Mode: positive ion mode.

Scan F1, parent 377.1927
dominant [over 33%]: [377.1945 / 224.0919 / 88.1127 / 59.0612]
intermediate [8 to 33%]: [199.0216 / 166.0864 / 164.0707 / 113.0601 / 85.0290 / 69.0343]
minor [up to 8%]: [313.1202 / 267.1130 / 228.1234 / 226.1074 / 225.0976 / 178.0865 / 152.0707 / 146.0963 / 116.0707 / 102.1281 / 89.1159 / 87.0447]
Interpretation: Fragments with one fitting formula: 116.0707 C5H10NO2+, 88.1127 C5H14N+, 87.0447 C4H7O2+, 85.0290 C4H5O2+, 59.0612 C2H7N2+. Tentative formulas, best first: C16H29N2O8+ (score 0.12, explains 93%). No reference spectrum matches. It comes off at 1.9 min.

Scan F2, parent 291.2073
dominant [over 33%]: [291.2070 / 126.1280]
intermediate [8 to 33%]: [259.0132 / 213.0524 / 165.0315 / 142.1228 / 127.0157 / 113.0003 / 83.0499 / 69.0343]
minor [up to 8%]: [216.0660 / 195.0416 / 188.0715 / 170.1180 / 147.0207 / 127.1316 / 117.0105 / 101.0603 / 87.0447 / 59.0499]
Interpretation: Ion C17H27N2O2+, likely [M+H]+ of C17H26N2O2; structure open. (p = 0.81). It comes off at 1.9 min.
Peak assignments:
- 291.2070 C17H27N2O2+ precursor
- 170.1180 C9H16NO2+
- 142.1228 C8H16NO+
- 126.1280 C8H16N+
- 101.0603 C5H9O2+
- 87.0447 C4H7O2+
- 83.0499 C5H7O+
- 69.0343 C4H5O+
- 59.0499 C3H7O+

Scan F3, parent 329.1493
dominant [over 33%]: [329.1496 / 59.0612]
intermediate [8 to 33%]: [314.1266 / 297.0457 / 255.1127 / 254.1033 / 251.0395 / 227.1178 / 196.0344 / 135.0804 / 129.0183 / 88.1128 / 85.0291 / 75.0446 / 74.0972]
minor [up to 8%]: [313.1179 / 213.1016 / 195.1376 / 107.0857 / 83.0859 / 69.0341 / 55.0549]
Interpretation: Tentative composition C18H21N2O4+. Another ion of the same compound would help confirm this. (p = 0.71). It comes off at 1.9 min.
Peak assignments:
- 329.1496 C18H21N2O4+ precursor
- 313.1179 C17H17N2O4+
- 255.1127 C15H15N2O2+
- 227.1178 C14H15N2O+
- 213.1016 C13H13N2O+
- 135.0804 C9H11O+
- 129.0183 C5H5O4+
- 107.0857 C8H11+
- 88.1128 C5H14N+
- 85.0291 C4H5O2+
- 83.0859 C6H11+
- 75.0446 C3H7O2+
- 74.0972 C4H12N+
- 69.0341 C4H5O+
- 59.0612 C2H7N2+
- 55.0549 C4H7+

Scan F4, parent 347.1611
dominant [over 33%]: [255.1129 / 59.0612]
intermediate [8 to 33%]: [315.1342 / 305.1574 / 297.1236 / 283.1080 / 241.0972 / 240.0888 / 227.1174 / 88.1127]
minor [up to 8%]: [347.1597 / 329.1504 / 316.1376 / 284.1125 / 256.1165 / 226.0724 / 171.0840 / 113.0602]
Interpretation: Ion C18H23N2O5+, likely [M+H]+ of C18H22N2O5; structure open. A better scan would help confirm this. (p = 0.87). It comes off at 1.9 min.
Peak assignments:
- 347.1597 C18H23N2O5+ precursor
- 329.1504 C18H21N2O4+
- 315.1342 C17H19N2O4+
- 297.1236 C17H17N2O3+
- 283.1080 C16H15N2O3+
- 255.1129 C15H15N2O2+
- 241.0972 C14H13N2O2+
- 240.0888 C11H14NO5+
- 227.1174 C14H15N2O+
- 226.0724 C10H12NO5+
- 113.0602 C6H9O2+
- 88.1127 C5H14N+
- 59.0612 C2H7N2+

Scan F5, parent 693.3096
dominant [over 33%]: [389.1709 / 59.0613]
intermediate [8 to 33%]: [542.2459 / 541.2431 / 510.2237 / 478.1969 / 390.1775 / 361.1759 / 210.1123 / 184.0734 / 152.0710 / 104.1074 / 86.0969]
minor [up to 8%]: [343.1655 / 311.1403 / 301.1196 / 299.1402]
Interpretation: Fragments with one fitting formula: 104.1074 C5H14NO+, 86.0969 C5H12N+, 59.0613 C2H7N2+. No confident formula. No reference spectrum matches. It comes off at 1.9 min.

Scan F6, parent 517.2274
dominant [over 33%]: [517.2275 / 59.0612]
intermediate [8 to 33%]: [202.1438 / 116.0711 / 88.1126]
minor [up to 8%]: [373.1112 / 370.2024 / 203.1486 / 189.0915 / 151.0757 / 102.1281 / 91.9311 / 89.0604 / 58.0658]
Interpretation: Fragments with one fitting formula: 116.0711 C5H10NO2+, 102.1281 C6H16N+, 89.0604 C4H9O2+, 88.1126 C5H14N+, 59.0612 C2H7N2+, 58.0658 C3H8N+. No confident formula. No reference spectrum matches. It comes off at 1.9 min.

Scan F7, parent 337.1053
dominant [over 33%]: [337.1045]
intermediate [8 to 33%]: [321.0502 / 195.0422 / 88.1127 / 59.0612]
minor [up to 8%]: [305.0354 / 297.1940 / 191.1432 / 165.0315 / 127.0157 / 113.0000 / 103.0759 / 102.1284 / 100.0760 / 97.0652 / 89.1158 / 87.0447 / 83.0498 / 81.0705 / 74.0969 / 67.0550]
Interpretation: Tentative composition C15H22KO6+. Another ion of the same compound would help confirm this. It comes off at 1.8 min.

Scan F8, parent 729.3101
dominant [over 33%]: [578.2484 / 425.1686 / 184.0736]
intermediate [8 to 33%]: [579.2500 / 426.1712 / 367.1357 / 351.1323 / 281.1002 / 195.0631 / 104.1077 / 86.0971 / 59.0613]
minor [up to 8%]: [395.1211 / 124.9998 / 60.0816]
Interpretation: Fragments with one fitting formula: 104.1077 C5H14NO+, 86.0971 C5H12N+, 59.0613 C2H7N2+. Tentative formulas, best first: C39H45N4O10+ (score 0.15, explains 97%). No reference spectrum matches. It comes off at 1.9 min.

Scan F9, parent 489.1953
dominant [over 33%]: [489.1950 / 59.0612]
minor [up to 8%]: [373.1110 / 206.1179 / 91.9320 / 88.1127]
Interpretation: Composition C20H34NaO12+; not identified further. Another ion of the same compound would help confirm this. It comes off at 1.8 min.

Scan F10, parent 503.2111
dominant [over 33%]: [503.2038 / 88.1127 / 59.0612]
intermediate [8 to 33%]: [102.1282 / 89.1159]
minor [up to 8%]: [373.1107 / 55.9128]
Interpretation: Fragments with one fitting formula: 102.1282 C6H16N+, 88.1127 C5H14N+, 59.0612 C2H7N2+. No confident formula. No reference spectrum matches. It comes off at 1.9 min.

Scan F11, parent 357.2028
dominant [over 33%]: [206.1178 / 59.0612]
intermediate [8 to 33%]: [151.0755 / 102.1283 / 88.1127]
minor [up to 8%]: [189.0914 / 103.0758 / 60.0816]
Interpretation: Tentative composition C22H29O4+. A better scan would help confirm this. Some main peaks are unassigned, so the spectrum may be mixed. It comes off at 1.9 min.

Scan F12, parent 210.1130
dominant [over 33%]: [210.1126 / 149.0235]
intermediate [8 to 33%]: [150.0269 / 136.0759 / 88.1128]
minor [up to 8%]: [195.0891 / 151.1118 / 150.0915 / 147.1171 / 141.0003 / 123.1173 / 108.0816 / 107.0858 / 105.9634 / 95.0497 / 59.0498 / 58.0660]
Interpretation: Tentative composition C11H16NO3+. It comes off at 1.9 min.

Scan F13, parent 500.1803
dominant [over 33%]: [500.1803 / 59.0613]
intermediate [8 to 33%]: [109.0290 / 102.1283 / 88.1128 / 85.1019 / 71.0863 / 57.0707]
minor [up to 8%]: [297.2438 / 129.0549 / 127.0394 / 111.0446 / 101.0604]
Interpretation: Fragments with one fitting formula: 102.1283 C6H16N+, 88.1128 C5H14N+, 85.1019 C6H13+, 71.0863 C5H11+, 59.0613 C2H7N2+, 57.0707 C4H9+. No confident formula. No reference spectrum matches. It comes off at 1.9 min.

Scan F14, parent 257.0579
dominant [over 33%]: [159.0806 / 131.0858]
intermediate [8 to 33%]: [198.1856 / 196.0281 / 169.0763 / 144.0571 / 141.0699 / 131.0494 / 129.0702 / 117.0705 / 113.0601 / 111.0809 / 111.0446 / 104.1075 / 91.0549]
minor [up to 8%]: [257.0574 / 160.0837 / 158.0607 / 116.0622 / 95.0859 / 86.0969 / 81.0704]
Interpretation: Precursor loses H3PO4 to 159.0806. Fragments with one fitting formula: 131.0858 C10H11+, 129.0702 C10H9+, 117.0705 C9H9+, 95.0859 C7H11+, 91.0549 C7H7+, 81.0704 C6H9+. No confident formula. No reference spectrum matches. It comes off at 1.9 min.

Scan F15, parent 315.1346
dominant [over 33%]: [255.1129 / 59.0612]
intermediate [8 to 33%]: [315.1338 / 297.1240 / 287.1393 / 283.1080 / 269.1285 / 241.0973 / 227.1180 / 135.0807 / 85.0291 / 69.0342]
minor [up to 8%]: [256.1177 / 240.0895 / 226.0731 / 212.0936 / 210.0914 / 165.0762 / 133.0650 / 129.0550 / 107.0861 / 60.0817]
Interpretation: Ion C17H19N2O4+, likely [M+H]+ of C17H18N2O4; structure open. (p = 0.79). It comes off at 1.9 min.
Peak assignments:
- 315.1338 C17H19N2O4+ precursor
- 297.1240 C17H17N2O3+
- 287.1393 C16H19N2O3+
- 283.1080 C16H15N2O3+
- 269.1285 C16H17N2O2+
- 255.1129 C15H15N2O2+
- 241.0973 C14H13N2O2+
- 227.1180 C14H15N2O+
- 212.0936 C10H14NO4+
- 210.0914 C14H12NO+
- 135.0807 C9H11O+
- 133.0650 C9H9O+
- 129.0550 C6H9O3+
- 107.0861 C8H11+
- 85.0291 C4H5O2+
- 69.0342 C4H5O+
- 60.0817 C3H10N+
- 59.0612 C2H7N2+

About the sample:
Organism or sample type: Homo sapiens
Instrument: Q-Exactive
Preparation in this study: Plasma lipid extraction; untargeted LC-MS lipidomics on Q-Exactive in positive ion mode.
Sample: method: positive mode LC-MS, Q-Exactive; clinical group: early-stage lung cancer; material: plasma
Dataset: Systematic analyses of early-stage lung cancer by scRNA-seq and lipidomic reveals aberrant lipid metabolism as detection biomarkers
